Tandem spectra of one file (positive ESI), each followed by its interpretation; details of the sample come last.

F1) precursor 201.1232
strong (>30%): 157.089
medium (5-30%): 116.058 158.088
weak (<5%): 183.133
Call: Ion formula probably C9H17N2O3+. A better scan would help confirm this. Much of the strong signal is not assigned to this ion. tR 8.2 min. Energy setting: 35.

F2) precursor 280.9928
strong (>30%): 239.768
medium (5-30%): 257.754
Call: Reads as inorganic or metal-containing ion. Confidence 0.65. tR 5.2 min. Energy setting: 35.

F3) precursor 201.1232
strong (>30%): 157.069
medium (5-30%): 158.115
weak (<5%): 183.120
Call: Ion formula probably C9H17N2O3+. A better scan would help confirm this. Much of the strong signal is not assigned to this ion. tR 8.3 min. Energy setting: 35.

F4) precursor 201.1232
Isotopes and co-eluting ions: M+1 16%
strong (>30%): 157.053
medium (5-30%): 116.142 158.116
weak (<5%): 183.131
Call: Ion formula probably C9H17N2O3+. A better scan would help confirm this. Much of the strong signal is not assigned to this ion. tR 8.2 min. Energy setting: 35.

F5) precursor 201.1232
strong (>30%): 157.061 [C6H9N2O3+ (C3H8 lost)]
medium (5-30%): 116.102 158.067
weak (<5%): 183.124
Call: Ion formula probably C9H17N2O3+. A better scan would help confirm this. Confidence 0.74. tR 8.2 min. Energy setting: 35.

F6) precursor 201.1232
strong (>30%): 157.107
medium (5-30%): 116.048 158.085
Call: Ion formula probably C9H17N2O3+. A better scan would help confirm this. Much of the strong signal is not assigned to this ion. tR 8.3 min. Energy setting: 35.

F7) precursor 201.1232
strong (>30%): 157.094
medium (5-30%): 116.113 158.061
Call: Ion formula C9H17N2O3+; adduct and structure open. A better scan would help confirm this. Much of the strong signal is not assigned to this ion. tR 8.2 min. Energy setting: 35.

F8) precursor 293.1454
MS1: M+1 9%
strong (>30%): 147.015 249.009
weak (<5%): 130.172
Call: Ion formula probably C10H21N4O6+. Confidence 0.60. tR 6.0 min. Energy setting: 35.
Candidates for C10H17N3O6 [M+NH4]+, with the chance of each: gamma-Glutamylglutamine, NC(=O)CCC(NC(=O)CCC(N)C(=O)O)C(=O)O: 0.25 | other: 0.75

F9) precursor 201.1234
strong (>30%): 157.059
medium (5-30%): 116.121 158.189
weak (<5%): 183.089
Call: Ion formula probably C9H17N2O3+. A better scan would help confirm this. Much of the strong signal is not assigned to this ion. tR 8.2 min. Energy setting: 35.

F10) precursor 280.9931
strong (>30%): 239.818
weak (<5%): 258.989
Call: Reads as inorganic or metal-containing ion. Confidence 0.65. tR 5.2 min. Energy setting: 35.

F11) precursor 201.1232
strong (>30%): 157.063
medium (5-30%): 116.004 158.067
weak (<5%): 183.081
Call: Ion formula C9H17N2O3+; adduct and structure open. A better scan would help confirm this. Much of the strong signal is not assigned to this ion. tR 8.3 min. Energy setting: 35.

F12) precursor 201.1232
strong (>30%): 157.060 [C6H9N2O3+ (C3H8 lost)]
medium (5-30%): 116.094 158.097
Call: Ion formula probably C9H17N2O3+. Confidence 0.52. tR 8.3 min. Energy setting: 35.

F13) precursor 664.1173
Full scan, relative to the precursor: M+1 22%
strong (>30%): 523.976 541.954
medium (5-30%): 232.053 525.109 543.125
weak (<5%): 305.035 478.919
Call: Reads as inorganic or metal-containing ion. Confidence 0.65. tR 7.3 min. Energy setting: 35.

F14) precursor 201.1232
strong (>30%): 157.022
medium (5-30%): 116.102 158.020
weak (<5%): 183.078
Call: Ion formula probably C9H17N2O3+. A better scan would help confirm this. Much of the strong signal is not assigned to this ion. tR 8.3 min. Energy setting: 35.

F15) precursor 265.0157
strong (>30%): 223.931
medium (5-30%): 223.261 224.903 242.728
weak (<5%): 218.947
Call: Reads as inorganic or metal-containing ion. Confidence 0.65. tR 5.2 min. Energy setting: 35.

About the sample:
Listed for the study as a whole: Lotus japonicus, blank sample
MS platform: LTQ-FT (Thermo Fisher Scientific)
Run details: tissue: flower; organism: Lotus japonicus; ecotype: MG-20
Study: Lotus japonicus flower metabolite analysis
